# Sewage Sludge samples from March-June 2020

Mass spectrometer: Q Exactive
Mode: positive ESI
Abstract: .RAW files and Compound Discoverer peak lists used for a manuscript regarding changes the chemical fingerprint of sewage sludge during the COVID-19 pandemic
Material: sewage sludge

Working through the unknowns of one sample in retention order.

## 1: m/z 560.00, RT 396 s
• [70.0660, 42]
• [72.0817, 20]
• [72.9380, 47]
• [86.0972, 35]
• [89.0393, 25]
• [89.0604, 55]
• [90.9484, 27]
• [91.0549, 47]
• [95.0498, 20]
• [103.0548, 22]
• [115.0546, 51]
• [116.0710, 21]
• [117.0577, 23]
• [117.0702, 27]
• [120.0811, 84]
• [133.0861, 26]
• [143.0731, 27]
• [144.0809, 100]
Reads as inorganic or metal-containing ion. This scan alone may not settle the call.

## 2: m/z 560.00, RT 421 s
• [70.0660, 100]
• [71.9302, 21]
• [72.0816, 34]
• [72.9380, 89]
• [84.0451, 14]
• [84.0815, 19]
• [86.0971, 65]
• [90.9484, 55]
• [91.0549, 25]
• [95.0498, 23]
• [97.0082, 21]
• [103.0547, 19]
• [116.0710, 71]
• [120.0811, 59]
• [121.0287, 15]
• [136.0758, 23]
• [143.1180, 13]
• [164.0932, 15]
Reads as inorganic or metal-containing ion. This scan alone may not settle the call.

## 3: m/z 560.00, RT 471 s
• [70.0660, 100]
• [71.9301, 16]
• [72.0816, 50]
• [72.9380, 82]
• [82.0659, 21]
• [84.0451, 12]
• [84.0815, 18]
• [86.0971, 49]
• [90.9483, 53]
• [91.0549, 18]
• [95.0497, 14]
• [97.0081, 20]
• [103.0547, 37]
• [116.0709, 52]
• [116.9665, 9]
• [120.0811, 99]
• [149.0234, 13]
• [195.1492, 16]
Reads as inorganic or metal-containing ion. This scan alone may not settle the call.

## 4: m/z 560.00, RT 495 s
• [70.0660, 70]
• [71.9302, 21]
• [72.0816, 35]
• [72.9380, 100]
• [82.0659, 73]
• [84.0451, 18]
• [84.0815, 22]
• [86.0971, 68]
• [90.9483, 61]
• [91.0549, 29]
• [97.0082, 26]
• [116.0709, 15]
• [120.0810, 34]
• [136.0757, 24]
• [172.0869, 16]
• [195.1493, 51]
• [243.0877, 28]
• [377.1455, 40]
Reads as inorganic or metal-containing ion. This scan alone may not settle the call.

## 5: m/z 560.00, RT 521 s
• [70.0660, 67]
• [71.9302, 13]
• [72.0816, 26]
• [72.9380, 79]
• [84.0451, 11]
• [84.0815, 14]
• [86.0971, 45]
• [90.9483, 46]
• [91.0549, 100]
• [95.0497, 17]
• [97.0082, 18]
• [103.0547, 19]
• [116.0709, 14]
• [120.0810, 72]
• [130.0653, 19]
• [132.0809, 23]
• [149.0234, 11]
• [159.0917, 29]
Reads as inorganic or metal-containing ion. This scan alone may not settle the call.

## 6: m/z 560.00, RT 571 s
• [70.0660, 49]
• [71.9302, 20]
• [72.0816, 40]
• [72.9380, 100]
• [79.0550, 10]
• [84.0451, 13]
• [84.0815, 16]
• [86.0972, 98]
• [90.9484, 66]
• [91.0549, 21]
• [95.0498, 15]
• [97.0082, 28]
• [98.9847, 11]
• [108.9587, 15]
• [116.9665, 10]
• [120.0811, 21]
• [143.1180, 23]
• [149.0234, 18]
Reads as inorganic or metal-containing ion. This scan alone may not settle the call.

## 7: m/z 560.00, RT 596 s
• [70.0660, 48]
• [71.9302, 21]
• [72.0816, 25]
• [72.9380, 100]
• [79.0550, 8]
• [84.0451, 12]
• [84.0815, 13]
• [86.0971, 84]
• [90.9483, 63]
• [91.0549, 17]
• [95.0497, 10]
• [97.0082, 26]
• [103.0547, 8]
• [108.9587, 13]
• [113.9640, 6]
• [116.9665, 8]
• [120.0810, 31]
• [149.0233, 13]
Reads as inorganic or metal-containing ion. This scan alone may not settle the call.

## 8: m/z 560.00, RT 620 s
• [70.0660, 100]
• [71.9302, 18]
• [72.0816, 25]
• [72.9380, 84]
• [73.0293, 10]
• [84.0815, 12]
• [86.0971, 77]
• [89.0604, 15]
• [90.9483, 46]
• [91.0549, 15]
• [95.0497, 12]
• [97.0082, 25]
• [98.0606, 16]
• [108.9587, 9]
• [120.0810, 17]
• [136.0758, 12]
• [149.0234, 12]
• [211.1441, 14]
Reads as inorganic or metal-containing ion. This scan alone may not settle the call.

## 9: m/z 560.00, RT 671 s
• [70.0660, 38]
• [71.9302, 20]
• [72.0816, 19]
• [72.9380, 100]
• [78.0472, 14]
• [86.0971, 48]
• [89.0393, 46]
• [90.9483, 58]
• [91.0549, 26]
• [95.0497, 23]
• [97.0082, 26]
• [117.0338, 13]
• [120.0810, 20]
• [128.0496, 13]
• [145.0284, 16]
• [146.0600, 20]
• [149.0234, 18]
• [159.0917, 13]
Reads as inorganic or metal-containing ion. This scan alone may not settle the call.

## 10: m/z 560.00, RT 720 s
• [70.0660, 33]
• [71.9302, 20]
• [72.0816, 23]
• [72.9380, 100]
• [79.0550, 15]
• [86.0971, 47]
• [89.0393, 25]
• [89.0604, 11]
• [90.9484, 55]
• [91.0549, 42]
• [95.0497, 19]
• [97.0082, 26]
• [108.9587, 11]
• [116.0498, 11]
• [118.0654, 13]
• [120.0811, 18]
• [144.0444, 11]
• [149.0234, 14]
Reads as inorganic or metal-containing ion. This scan alone may not settle the call.

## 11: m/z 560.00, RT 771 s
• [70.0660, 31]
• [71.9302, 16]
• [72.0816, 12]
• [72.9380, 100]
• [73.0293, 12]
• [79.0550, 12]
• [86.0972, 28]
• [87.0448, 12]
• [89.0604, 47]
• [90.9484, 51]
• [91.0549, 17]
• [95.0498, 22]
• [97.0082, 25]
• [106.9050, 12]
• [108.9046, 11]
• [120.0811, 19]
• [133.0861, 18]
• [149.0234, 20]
Reads as inorganic or metal-containing ion. This scan alone may not settle the call.

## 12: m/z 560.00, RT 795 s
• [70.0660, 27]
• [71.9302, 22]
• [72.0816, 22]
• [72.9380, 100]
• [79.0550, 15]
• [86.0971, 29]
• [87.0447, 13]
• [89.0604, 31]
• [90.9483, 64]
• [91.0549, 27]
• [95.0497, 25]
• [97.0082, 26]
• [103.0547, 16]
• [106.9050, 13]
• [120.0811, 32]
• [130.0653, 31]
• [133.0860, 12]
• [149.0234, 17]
Reads as inorganic or metal-containing ion. This scan alone may not settle the call.

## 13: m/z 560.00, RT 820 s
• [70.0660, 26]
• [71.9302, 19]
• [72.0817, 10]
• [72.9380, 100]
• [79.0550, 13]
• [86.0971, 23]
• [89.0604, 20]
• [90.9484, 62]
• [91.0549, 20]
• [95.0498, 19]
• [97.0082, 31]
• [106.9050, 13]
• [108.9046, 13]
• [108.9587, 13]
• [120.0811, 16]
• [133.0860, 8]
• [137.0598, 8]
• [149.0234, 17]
Reads as inorganic or metal-containing ion. This scan alone may not settle the call.

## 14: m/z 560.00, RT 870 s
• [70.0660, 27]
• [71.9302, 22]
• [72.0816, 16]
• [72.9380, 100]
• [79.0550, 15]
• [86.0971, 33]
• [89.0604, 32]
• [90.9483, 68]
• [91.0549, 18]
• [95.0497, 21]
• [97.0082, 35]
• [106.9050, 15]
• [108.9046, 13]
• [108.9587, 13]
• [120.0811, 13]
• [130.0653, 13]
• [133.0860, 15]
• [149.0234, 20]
Reads as inorganic or metal-containing ion. This scan alone may not settle the call.

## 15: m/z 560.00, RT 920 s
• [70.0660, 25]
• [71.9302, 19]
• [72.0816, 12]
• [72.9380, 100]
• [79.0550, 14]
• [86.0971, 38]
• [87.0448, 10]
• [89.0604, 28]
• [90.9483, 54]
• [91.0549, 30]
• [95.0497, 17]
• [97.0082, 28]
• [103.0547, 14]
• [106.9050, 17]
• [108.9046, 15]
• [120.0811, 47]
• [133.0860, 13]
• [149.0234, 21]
Reads as inorganic or metal-containing ion. This scan alone may not settle the call.

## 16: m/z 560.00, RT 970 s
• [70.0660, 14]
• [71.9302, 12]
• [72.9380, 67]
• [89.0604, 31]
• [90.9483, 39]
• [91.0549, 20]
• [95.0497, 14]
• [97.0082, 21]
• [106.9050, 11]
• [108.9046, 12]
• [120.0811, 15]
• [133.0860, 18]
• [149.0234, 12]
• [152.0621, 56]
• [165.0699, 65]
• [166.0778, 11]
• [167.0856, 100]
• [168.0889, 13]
Reads as inorganic or metal-containing ion. This scan alone may not settle the call.

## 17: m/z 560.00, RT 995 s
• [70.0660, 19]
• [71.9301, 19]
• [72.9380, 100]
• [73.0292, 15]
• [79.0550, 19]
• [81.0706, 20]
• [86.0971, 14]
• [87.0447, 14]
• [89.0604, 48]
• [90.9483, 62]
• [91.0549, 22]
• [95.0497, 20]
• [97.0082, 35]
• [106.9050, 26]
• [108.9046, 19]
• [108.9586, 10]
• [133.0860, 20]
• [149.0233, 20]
Reads as inorganic or metal-containing ion. This scan alone may not settle the call.

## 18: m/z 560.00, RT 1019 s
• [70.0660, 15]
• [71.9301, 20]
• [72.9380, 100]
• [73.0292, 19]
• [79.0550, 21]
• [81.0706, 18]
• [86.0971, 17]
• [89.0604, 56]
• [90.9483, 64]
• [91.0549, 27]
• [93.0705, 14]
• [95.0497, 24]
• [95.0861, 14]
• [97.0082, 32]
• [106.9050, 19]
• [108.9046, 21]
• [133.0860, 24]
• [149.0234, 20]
Reads as inorganic or metal-containing ion. This scan alone may not settle the call.

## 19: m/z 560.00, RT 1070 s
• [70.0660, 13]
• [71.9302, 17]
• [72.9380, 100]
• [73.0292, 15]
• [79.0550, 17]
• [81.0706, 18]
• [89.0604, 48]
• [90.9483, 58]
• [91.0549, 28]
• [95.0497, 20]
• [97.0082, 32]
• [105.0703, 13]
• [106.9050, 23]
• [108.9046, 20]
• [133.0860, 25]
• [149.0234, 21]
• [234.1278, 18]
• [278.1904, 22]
Reads as inorganic or metal-containing ion. This scan alone may not settle the call.

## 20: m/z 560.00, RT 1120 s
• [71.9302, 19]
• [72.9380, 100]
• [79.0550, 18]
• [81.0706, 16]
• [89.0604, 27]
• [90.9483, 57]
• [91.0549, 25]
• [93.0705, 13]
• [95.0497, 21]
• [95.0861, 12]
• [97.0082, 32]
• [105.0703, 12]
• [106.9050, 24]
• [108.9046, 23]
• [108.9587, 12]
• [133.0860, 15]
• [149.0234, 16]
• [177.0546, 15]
Reads as inorganic or metal-containing ion. This scan alone may not settle the call.

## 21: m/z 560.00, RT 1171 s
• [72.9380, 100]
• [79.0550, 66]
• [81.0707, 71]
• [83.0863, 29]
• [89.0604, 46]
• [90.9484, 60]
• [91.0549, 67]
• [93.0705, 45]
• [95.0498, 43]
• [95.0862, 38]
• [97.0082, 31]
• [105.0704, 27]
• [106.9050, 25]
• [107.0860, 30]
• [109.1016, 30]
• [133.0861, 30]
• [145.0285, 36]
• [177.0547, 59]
Reads as inorganic or metal-containing ion. This scan alone may not settle the call.

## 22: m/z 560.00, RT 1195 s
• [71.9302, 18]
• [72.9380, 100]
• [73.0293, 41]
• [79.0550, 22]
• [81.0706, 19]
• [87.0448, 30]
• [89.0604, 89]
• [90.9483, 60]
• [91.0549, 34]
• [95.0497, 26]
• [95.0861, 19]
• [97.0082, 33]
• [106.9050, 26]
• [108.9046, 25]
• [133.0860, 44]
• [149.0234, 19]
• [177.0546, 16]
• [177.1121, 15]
Reads as inorganic or metal-containing ion. This scan alone may not settle the call.

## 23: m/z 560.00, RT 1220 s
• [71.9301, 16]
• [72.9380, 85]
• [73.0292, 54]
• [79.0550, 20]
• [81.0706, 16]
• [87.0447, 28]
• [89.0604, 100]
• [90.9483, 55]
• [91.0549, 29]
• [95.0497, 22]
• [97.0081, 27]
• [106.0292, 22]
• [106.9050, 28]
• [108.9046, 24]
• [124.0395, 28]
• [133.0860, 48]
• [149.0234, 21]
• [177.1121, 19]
Reads as inorganic or metal-containing ion. This scan alone may not settle the call.

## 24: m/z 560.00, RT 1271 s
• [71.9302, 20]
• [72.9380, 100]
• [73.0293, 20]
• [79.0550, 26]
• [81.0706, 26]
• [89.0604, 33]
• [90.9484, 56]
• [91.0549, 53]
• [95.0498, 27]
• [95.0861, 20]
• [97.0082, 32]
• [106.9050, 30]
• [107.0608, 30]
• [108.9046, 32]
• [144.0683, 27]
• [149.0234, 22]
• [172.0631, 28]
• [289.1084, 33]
Reads as inorganic or metal-containing ion. This scan alone may not settle the call.

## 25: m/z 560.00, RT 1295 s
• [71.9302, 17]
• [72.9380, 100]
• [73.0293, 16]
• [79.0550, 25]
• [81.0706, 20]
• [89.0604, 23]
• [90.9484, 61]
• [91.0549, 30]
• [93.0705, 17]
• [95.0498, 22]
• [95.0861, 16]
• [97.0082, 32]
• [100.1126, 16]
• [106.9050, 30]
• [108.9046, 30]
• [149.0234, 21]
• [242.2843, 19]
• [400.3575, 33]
Reads as inorganic or metal-containing ion. This scan alone may not settle the call.
